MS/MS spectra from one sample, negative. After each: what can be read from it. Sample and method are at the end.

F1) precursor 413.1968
(59.0139, 100) (C2H3O2-)
(85.0296, 23) (C4H5O2-)
(87.0089, 16) (C3H3O3-)
(144.8578, 17)
(366.9482, 16)
(395.3151, 21)
Call: Ion formula probably C24H29O6-. A better scan would help confirm this. (p = 0.83) The spectrum may be mixed. Retention 1.3 min. CE 30.

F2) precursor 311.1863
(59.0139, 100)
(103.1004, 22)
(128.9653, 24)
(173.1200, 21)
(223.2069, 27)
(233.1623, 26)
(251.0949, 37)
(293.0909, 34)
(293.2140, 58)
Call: Ion formula probably C17H27O5-. A better scan would help confirm this. The spectrum may be mixed. Retention 1.3 min. CE 30.

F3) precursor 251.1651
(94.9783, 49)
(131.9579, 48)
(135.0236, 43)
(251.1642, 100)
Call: The ion is C15H23O3-. Another ion of the same compound would help confirm this. Retention 1.2 min. CE 30.

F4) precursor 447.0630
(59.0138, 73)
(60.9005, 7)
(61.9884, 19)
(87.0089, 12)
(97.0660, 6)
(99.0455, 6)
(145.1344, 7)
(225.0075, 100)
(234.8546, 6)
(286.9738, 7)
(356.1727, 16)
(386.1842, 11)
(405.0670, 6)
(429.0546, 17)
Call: Candidate ion formulas, none certain: C17H20ClN2O8S- (66% of fragment height). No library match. The spectrum may be mixed. Retention 1.2 min. CE 30.

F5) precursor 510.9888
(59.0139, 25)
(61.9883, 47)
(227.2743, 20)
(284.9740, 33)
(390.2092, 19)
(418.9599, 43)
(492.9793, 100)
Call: Likely inorganic or metal-containing ion. (p = 0.80) The spectrum may be mixed. Retention 1.3 min. CE 30.

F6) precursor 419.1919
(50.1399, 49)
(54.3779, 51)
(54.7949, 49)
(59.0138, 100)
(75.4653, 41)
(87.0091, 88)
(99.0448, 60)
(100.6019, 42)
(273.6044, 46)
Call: The ion is C19H31O10-. Much of the strong signal is not assigned to this ion. The spectrum may be mixed. Retention 1.3 min. CE 30.

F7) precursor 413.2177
(59.0140, 100) (C2H3O2-)
(61.9884, 16)
(85.0296, 25) (C4H5O2-)
(87.0086, 25) (C3H3O3-)
(98.8816, 17)
(133.0668, 24) (C9H9O-)
(294.3547, 15)
(413.2234, 19)
Call: Ion formula probably C21H33O8-. A better scan would help confirm this. (p = 0.71) The spectrum may be mixed. Retention 1.2 min. CE 30.

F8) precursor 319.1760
(59.0140, 100) (C2H3O2-)
(64.0381, 15)
(73.0293, 20) (C3H5O2-)
(87.0084, 26) (C3H3O3-)
(113.0609, 24) (C6H9O2-)
(147.0315, 17)
(207.9736, 17)
(313.2222, 20)
Call: Ion formula probably C15H27O7-. (p = 0.65) The spectrum may be mixed. Retention 1.3 min. CE 30.

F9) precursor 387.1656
(55.9180, 17)
(59.0138, 100) (C2H3O2-)
(87.0088, 40) (C3H3O3-)
(125.9210, 16)
(141.0173, 40)
(143.0714, 25) (C7H11O3-)
Call: Ion formula probably C18H27O9-. (p = 0.57) The spectrum may be mixed. Retention 1.2 min. CE 30.

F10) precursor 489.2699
(59.0138, 100) (C2H3O2-)
(61.9884, 19)
(72.0893, 14)
(75.0087, 17) (C2H3O3-)
(87.0086, 21) (C3H3O3-)
(103.0401, 20) (C4H7O3-)
(110.0916, 10)
(143.0717, 13) (C7H11O3-)
(149.0611, 69) (C9H9O2-)
(151.1717, 12)
(283.1115, 18)
(347.8927, 13)
(401.6849, 13)
(451.3226, 12)
(489.2727, 30) (C24H41O10- precursor)
Call: Ion formula probably C24H41O10-. Another ion of the same compound would help confirm this. (p = 0.69) The spectrum may be mixed. Retention 1.3 min. CE 30.

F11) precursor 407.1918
(59.0139, 100) (C2H3O2-)
(87.0090, 74) (C3H3O3-)
(112.0119, 47)
(113.0613, 53) (C6H9O2-)
(138.9457, 53)
(259.1195, 65) (C12H19O6- (C6H12O4 lost))
Call: The ion is C18H31O10-. A better scan would help confirm this. (p = 0.91). Retention 1.2 min. CE 30.

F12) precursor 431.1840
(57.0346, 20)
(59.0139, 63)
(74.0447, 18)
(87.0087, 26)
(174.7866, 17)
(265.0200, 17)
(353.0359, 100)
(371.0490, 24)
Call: No formula scored well. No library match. The spectrum may be mixed. Retention 1.3 min. CE 30.

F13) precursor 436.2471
(61.9883, 9)
(78.9589, 12) (O3P-)
(152.9954, 20) (C3H6O5P-)
(156.9532, 2)
(171.0065, 17) (C3H8O6P-)
(186.8266, 2)
(234.0397, 2)
(286.9735, 2)
(287.9720, 2)
(362.2091, 8) (C17H33NO5P- (C3H6O2 lost))
(436.2474, 100) (C20H39NO7P- precursor)
Call: Ion formula probably C20H39NO7P-. (p = 0.73). Retention 1.3 min. CE 30.

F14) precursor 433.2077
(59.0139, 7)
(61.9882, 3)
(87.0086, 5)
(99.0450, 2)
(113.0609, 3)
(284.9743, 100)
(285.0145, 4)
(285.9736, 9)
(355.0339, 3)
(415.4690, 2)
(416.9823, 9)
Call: Ion formula probably C20H33O10-. Another ion of the same compound would help confirm this. Much of the strong signal is not assigned to this ion. The spectrum may be mixed. Retention 1.3 min. CE 30.

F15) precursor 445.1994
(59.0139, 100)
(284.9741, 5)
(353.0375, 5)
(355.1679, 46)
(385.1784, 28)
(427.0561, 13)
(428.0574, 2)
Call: Neutral losses: C2H4O2 to 385.1784. Candidate ion formulas, none certain: C21H34O8P- (72% of fragment height). If right, neutral C21H35O8P, [M-H]-. Under C21H34O8P-: fragment formulas: 385.1784 C19H30O6P-, 355.1679 C18H28O5P-, 59.0139 C2H3O2-. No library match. Retention 1.2 min. CE 30.

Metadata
Mass spectrometer: Thermo Orbitrap ID-X Tribrid
Study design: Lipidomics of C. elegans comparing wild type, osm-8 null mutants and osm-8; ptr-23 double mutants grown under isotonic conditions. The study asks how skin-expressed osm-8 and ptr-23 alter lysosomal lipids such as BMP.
Run details: run type: pooled QC; method: negative mode lipidomics, C18; chromatography: Reversed phase; Thermo Accucore Vanquish C18+ UHPLC (100 x 2.1mm, 1.5um); material: Worms
Data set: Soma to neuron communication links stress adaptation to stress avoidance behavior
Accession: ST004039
